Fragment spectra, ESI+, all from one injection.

Scan(spectrum="F1", precursorMz=629.2602, mz=[174.0923,243.1138,277.0980,319.1075,370.1562,388.1690,396.1331,478.2060,487.2132,491.2092,505.2315,515.2076,517.2234,519.2017,533.2189,535.2329,543.2040,551.2276,561.2139,569.2431,579.2242,629.2609], intensity=[0.05,0.09,0.02,0.09,0.06,0.07,0.02,0.02,0.05,0.05,0.08,0.05,0.06,0.08,0.10,0.04,0.05,0.02,0.10,0.08,0.70,1.00], label=["C11H12NO+","C14H15N2O2+","","C19H15N2O3+","C23H20N3O2+","","","","","C30H27N4O3+","","","","","","","","","C33H29N4O5+ (CH8O3 lost)","","C33H31N4O6+ (CH6O2 lost)","C34H37N4O8+ precursor"])
-> Tentative composition C34H37N4O8+. Estimated probability 0.51. Collision energy 27.5.

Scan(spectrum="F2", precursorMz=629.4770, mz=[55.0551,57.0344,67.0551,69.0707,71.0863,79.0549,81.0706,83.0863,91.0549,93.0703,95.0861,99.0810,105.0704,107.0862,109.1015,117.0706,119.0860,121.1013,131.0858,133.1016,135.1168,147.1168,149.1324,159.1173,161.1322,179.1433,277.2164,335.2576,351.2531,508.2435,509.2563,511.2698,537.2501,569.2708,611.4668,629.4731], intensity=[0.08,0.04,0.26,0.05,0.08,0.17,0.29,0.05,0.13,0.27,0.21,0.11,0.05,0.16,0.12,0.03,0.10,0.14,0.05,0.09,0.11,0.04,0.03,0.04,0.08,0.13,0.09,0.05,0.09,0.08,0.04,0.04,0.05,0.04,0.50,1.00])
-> Neutral losses: H2O to 611.4668. Low-mass fragments fit 161.1322 C12H17+, 159.1173 C12H15+, 149.1324 C11H17+, 147.1168 C11H15+, 135.1168 C10H15+, 133.1016 C10H13+, 131.0858 C10H11+, 121.1013 C9H13+, 119.0860 C9H11+, 117.0706 C9H9+, 109.1015 C8H13+, 107.0862 C8H11+, 105.0704 C8H9+, 99.0810 C6H11O+, 95.0861 C7H11+, 93.0703 C7H9+, 91.0549 C7H7+, 83.0863 C6H11+, 79.0549 C6H7+. Possible markers: 91.0549 (benzyl or tropylium). Formula: undetermined. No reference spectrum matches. Collision energy 27.5.

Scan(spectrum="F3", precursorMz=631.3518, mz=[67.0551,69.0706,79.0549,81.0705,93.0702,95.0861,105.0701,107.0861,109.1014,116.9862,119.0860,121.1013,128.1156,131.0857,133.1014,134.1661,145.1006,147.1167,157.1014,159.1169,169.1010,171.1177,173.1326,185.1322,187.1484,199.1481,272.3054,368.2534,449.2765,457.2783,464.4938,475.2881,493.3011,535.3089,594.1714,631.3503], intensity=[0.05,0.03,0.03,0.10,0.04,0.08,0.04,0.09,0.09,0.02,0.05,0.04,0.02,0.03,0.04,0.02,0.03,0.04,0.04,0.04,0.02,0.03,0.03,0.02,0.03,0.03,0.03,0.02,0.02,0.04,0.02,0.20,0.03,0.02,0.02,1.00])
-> Low-mass fragments fit 173.1326 C13H17+, 171.1177 C13H15+, 169.1010 C13H13+, 159.1169 C12H15+, 157.1014 C12H13+, 147.1167 C11H15+, 133.1014 C10H13+, 131.0857 C10H11+, 121.1013 C9H13+, 119.0860 C9H11+, 109.1014 C8H13+, 107.0861 C8H11+, 105.0701 C8H9+, 95.0861 C7H11+, 93.0702 C7H9+, 81.0705 C6H9+, 79.0549 C6H7+. Formula: undetermined. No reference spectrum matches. Collision energy 27.5.

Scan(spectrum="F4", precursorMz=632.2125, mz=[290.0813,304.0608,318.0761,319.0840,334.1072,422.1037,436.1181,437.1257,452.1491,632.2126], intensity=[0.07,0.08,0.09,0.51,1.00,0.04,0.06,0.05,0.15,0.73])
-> Neutral losses: C6H12O6 to 452.1491. Formula candidates: C34H34NO11+, score 0.82. Top candidate: [M+H]+ of C34H33NO11. If C34H34NO11+: assigned ions: 452.1491 C28H22NO5+, 436.1181 C27H18NO5+, 334.1072 C20H16NO4+, 318.0761 C19H12NO4+, 304.0608 C18H10NO4+, 290.0813 C18H12NO3+. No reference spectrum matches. Collision energy 27.5.

Scan(spectrum="F5", precursorMz=633.3840, mz=[67.0550,69.0343,69.0707,71.0499,81.0342,81.0706,85.0291,93.0705,95.0861,97.0289,98.0606,99.0446,103.0394,105.0704,107.0860,109.0289,109.1015,119.0857,121.1015,123.1168,127.0391,135.1172,137.1325,145.0496,149.1325,155.1429,163.0601,163.1483,173.1539,271.0812,289.0916,291.2676,307.1024,309.2783,327.2893,597.3813], intensity=[0.07,0.14,0.10,0.04,0.07,0.48,0.70,0.11,0.31,0.24,0.05,0.22,0.77,0.05,0.12,0.14,0.09,0.04,0.16,0.09,1.00,0.05,0.26,0.43,0.18,0.06,0.32,0.06,0.06,0.05,0.08,0.14,0.36,0.06,0.05,0.05], label=["C5H7+","C4H5O+","C5H9+","C4H7O+","C5H5O+","C6H9+","C4H5O2+","C7H9+","C7H11+","C5H5O2+","","C5H7O2+","C4H7O3+","C8H9+","C8H11+","C6H5O2+","C8H13+","C9H11+","C9H13+","C9H15+","C6H7O3+","C10H15+","C10H17+","C6H9O4+","C11H17+","C10H19O+","C6H11O5+","C12H19+","C10H21O2+","C12H15O7+","C12H17O8+","","C12H19O9+","C20H37O2+","C20H39O3+",""])
-> C32H57O12+; most likely C32H56O12 as [M+H]+. No structure assigned. Estimated probability 0.85. Collision energy 27.5.

Scan(spectrum="F6", precursorMz=633.3840, mz=[67.0550,69.0343,69.0707,71.0499,81.0342,81.0706,85.0291,93.0705,95.0861,97.0289,98.0606,99.0446,103.0394,105.0704,107.0860,109.0289,109.1015,119.0857,121.1015,123.1168,127.0391,135.1172,137.1325,145.0496,149.1325,155.1429,163.0601,163.1483,173.1539,271.0812,289.0916,291.2676,307.1024,309.2783,327.2893,597.3813], intensity=[0.07,0.14,0.10,0.04,0.07,0.48,0.70,0.11,0.31,0.24,0.05,0.22,0.77,0.05,0.12,0.14,0.09,0.04,0.16,0.09,1.00,0.05,0.26,0.43,0.18,0.06,0.32,0.06,0.06,0.05,0.08,0.14,0.36,0.06,0.05,0.05], label=["C5H7+","C4H5O+","C5H9+","C4H7O+","C5H5O+","C6H9+","C4H5O2+","C7H9+","C7H11+","C5H5O2+","","C5H7O2+","C4H7O3+","C8H9+","C8H11+","C6H5O2+","C8H13+","C9H11+","C9H13+","C9H15+","C6H7O3+","C10H15+","C10H17+","C6H9O4+","C11H17+","C10H19O+","C6H11O5+","C12H19+","C10H21O2+","C12H15O7+","C12H17O8+","","C12H19O9+","C20H37O2+","C20H39O3+",""])
-> C32H57O12+; most likely C32H56O12 as [M+H]+. No structure assigned. Estimated probability 0.85. Collision energy 27.5.

Scan(spectrum="F7", precursorMz=635.1971, mz=[83.0499,85.0291,111.0444,129.0549,171.0652,189.0761,285.0757,447.1284,635.1958], intensity=[0.13,0.32,0.07,0.05,0.20,0.10,1.00,0.09,0.05], label=["C5H7O+","C4H5O2+","C6H7O2+","C6H9O3+","C8H11O4+","C8H13O5+","C16H13O5+","C22H23O10+","C30H35O15+ precursor"])
-> Tentatively Linarin 4'''-acetate, COc1ccc(-c2cc(=O)c3c(O)cc(OC4OC(COC5OC(C)C(OC(C)=O)C(O)C5O)C(O)C(O)C4O)cc3o2)cc1 or a related isomer (C30H34O15, [M+H]+). Estimated probability 0.52. Collision energy 27.5.
Chance of each structure for C30H34O15 [M+H]+: Linarin 4'''-acetate, COc1ccc(-c2cc(=O)c3c(O)cc(OC4OC(COC5OC(C)C(OC(C)=O)C(O)C5O)C(O)C(O)C4O)cc3o2)cc1 0.12; none of these 0.88

Scan(spectrum="F8", precursorMz=639.2810, mz=[433.2001,447.2150,451.2086,459.2184,461.1960,462.2046,465.2272,475.2131,478.1945,479.2068,483.2171,484.2250,487.2152,489.1905,491.1991,501.2300,502.2341,506.2681,511.2112,513.2255,519.2333,520.2102,521.2198,523.1974,533.2580,534.2610,537.2213,539.2063,547.2328,551.2640,561.2500,571.2324,589.2458,607.2517,621.2709,639.2806], intensity=[0.03,0.03,0.02,0.03,0.03,0.12,0.01,0.11,0.02,0.03,0.04,0.01,0.05,0.21,0.04,0.11,0.03,0.01,0.02,0.01,0.03,0.13,0.03,0.03,0.05,0.05,0.01,0.01,0.01,0.03,0.19,0.03,0.05,0.01,0.08,1.00], label=["C25H27N3O4+•","C23H31N2O7+","","C30H27N4O+","C28H29O6+","","C28H33O6+","","","C28H31O7+","C31H31O5+","C29H30N3O4+","","C29H29O7+","C31H27N2O4+","C32H29N4O2+","","","","","","C28H30N3O7+","C31H29N4O4+","C30H27N4O5+","C35H35NO4+•","C30H36N3O6+","","C33H31O7+","","","C34H33N4O4+ (C2H6O3 lost)","C32H33N3O7+•","C35H33N4O5+ (CH6O2 lost)","","C36H37N4O6+ (H2O lost)","C36H39N4O7+ precursor"])
-> C36H39N4O7+; most likely C36H38N4O7 as [M+H]+. No structure assigned. Likely class: Tetrapyrroles and derivatives. Estimated probability 0.77. Collision energy 27.5.

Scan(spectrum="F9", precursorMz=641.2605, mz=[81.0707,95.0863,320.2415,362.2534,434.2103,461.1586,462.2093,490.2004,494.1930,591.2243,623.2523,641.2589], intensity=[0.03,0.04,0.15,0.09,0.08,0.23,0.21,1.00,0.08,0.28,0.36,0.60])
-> Neutral losses: H2O to 623.2523. Formula candidates: C32H38FN4O9+, score 0.44; C33H39F2N4O5S+, score 0.44; C35H37N4O8+, score 0.13. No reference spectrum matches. Collision energy 27.5.

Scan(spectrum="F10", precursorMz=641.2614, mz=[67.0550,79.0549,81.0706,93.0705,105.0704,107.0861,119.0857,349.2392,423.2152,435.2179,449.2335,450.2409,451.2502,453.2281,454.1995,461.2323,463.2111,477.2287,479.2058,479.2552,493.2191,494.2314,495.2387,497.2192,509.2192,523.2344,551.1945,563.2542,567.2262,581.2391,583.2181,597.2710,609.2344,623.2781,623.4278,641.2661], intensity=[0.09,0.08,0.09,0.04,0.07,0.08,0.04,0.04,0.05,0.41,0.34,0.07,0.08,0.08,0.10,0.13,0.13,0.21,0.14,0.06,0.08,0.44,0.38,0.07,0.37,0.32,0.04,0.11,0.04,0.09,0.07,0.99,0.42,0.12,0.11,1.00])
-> Neutral losses: C5H8O4 to 509.2192. Low-mass fragments fit 107.0861 C8H11+, 105.0704 C8H9+, 79.0549 C6H7+. Formula candidates: C34H41O12+, score 0.13. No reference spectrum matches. Collision energy 27.5.

Scan(spectrum="F11", precursorMz=641.2612, mz=[67.0551,79.0551,81.0706,83.0863,93.0705,107.0863,109.1015,121.1014,436.2255,447.1833,449.1958,461.1611,462.2063,463.2127,465.1935,479.2086,489.1901,490.1985,491.2077,492.2191,503.2120,505.2244,517.2208,521.2192,522.2267,527.2051,529.2195,531.2015,532.2131,535.2374,547.2349,577.2460,591.2303,605.2372,623.2498,641.2612], intensity=[0.02,0.01,0.02,0.02,0.02,0.02,0.01,0.01,0.01,0.04,0.02,0.02,0.19,0.14,0.01,0.04,0.12,0.17,0.22,0.05,0.04,0.02,0.02,0.08,0.04,0.01,0.01,0.01,0.01,0.01,0.08,0.07,0.01,0.09,0.15,1.00], label=["C5H7+","C6H7+","C6H9+","C6H11+","C7H9+","C8H11+","C8H13+","C9H13+","","C28H23N4O2+","C27H29O6+","","C31H28NO3+","","C28H25N4O3+","C29H27N4O3+","","C27H28N3O6+","","C32H30NO4+","","","","","","","","C31H31O8+","C34H30NO5+","","","C34H33N4O5+ (CH2O2 + H2O lost)","","","C35H35N4O7+ (H2O lost)","C35H37N4O8+ precursor"])
-> Tentative composition C35H37N4O8+. Estimated probability 0.64. Collision energy 27.5.

Scan(spectrum="F12", precursorMz=641.2606, mz=[158.0928,421.2064,447.1877,449.1973,462.2050,463.2154,473.2417,474.2068,475.2135,477.2292,479.2069,487.2527,489.1890,490.1984,491.2062,492.2171,499.2144,501.1902,503.2090,507.2012,508.2116,517.2292,521.2185,522.2257,532.2128,535.2353,545.2490,547.2295,549.2438,550.2570,551.2271,573.2136,577.2454,605.2402,623.2897,641.2609], intensity=[0.01,0.01,0.01,0.01,0.15,0.11,0.01,0.01,0.05,0.04,0.01,0.01,0.12,0.13,0.16,0.04,0.01,0.02,0.02,0.01,0.01,0.08,0.05,0.03,0.01,0.03,0.01,0.07,0.01,0.02,0.04,0.01,0.08,0.08,0.21,1.00], label=["","","","","","C31H29NO3+•","","C32H28NO3+","","","","","C27H27N3O6+•","C27H28N3O6+","C29H31O7+","C32H30NO4+","C32H27N4O2+","","","C29H31O8+","C32H30NO5+","","","","C34H30NO5+","","","","","","C29H33N3O8+•","C34H29N4O5+ (CH8O3 lost)","C34H33N4O5+ (CH2O2 + H2O lost)","C35H33N4O6+ (2 H2O lost)","","C35H37N4O8+ precursor"])
-> Ion formula C35H37N4O8+; adduct and structure open. Estimated probability 0.91. Collision energy 27.5.

Scan(spectrum="F13", precursorMz=641.2601, mz=[50.9656,69.9594,71.0865,161.9790,279.8994,435.2149,449.2347,477.2261,495.2406,581.2385,609.2285,625.0280,641.2623], intensity=[0.04,0.05,0.05,0.05,0.07,0.06,0.06,0.10,0.39,0.09,0.23,0.06,1.00], label=["","","C5H11+","","","","","C27H31N3O5+•","C30H31N4O3+","C33H33N4O6+ (C2H4O2 lost)","","","C35H37N4O8+ precursor"])
-> Tentative composition C35H37N4O8+. Estimated probability 0.59. Collision energy 27.5.
Chance of each structure for C35H36N4O8 [M+H]+: C=CC1=C(C)C(C=c2[nH]c(=C3c4[nH]c(Cc5[nH]c(C=O)c(C)c5CCO)c(C)c4C(=O)C3C(=O)OC)c(CCC(=O)O)c2C)=NC1=O 0.06; C=CC1=C(C)C(=CC2=NC(=C3c4[nH]c(Cc5[nH]c(C=O)c(C=O)c5CC)c(C)c4C(=O)C3C(=O)OC)C(CCC(=O)O)C2C)NC1=O 0.04; none of these 0.90

Scan(spectrum="F14", precursorMz=641.2603, mz=[92.9065,421.2380,423.2566,433.2403,435.0909,446.2472,447.2148,449.2339,463.2134,465.2255,467.2452,477.2291,479.2117,481.2227,491.2047,492.2502,493.2608,495.2407,501.2292,502.2363,503.2076,510.2622,519.2423,521.2175,536.2399,537.2500,539.2276,554.2523,563.2303,581.2395,623.2469,641.2604], intensity=[0.01,0.01,0.01,0.01,0.01,0.02,0.01,0.01,0.01,0.08,0.03,0.07,0.03,0.05,0.19,0.03,0.03,0.03,0.14,0.01,0.05,0.01,0.09,0.05,0.10,0.07,0.11,0.13,0.03,0.01,0.03,1.00], label=["","","","C29H29N4+","","","C23H31N2O7+","","","","","","C34H27N2O+","","C27H29N3O6+•","","","C30H31N4O3+","","","","","C34H33NO4+•","","C29H34N3O7+","","C28H33N3O8+•","","C33H31N4O5+ (C2H6O3 lost)","C33H33N4O6+ (C2H4O2 lost)","","C35H37N4O8+ precursor"])
-> C35H37N4O8+; most likely C35H36N4O8 as [M+H]+. No structure assigned. Estimated probability 0.90. Collision energy 27.5.

Scan(spectrum="F15", precursorMz=641.2964, mz=[55.0552,57.0708,67.0549,69.0706,81.0707,93.0702,95.0860,107.0861,109.1015,198.1484,407.2233,421.2403,433.2401,437.1992,451.2120,465.2285,477.2214,489.2289,503.2403,505.2622,506.2682,509.2871,515.2458,519.2763,537.2463,545.2524,547.2743,550.2577,552.2682,553.2820,563.2508,591.2573,605.2784,623.2844,623.5070,641.2969], intensity=[0.01,0.01,0.04,0.01,0.02,0.02,0.04,0.01,0.02,0.02,0.01,0.05,0.01,0.01,0.04,0.22,0.08,0.02,0.04,0.03,0.02,0.05,0.01,0.02,0.02,0.02,0.14,0.09,0.05,0.19,0.02,0.01,0.01,0.09,0.01,1.00], label=["C4H7+","C4H9+","C5H7+","C5H9+","C6H9+","C7H9+","C7H11+","C8H11+","C8H13+","C11H20NO2+","","C28H29N4+","C29H29N4+","","","","C34H27N3+•","","","","","","C33H31N4O2+","","C29H35N3O7+•","","","","","C33H37N4O4+ (C3H4O3 lost)","C30H35N4O7+ (C6H6 lost)","","C36H37N4O5+ (2 H2O lost)","","","C36H41N4O7+ precursor"])
-> Tentative composition C36H41N4O7+. Estimated probability 0.78. Collision energy 27.5.

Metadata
Organism listed for the study: Astragalus membranaceus
Mass spectrometer: Q Exactive
Project: Reference metabolome of Astragalus membranaceus, several tissues, redundant spectra removed
